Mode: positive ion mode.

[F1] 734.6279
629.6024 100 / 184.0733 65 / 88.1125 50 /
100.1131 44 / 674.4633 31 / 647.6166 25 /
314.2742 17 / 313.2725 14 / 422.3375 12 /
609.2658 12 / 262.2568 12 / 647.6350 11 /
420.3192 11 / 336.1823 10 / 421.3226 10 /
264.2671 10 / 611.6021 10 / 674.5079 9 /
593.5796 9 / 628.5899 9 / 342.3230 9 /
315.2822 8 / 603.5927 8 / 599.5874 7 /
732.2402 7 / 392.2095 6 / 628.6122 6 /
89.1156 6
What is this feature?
Small ions: 100.1131 C6H14N+, 88.1125 C5H14N+. RT = 8.0 min

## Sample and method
Organism: Homo sapiens
Clinical group: healthy control
Method: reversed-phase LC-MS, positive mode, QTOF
Treatment: rest
Material: plasma
Title: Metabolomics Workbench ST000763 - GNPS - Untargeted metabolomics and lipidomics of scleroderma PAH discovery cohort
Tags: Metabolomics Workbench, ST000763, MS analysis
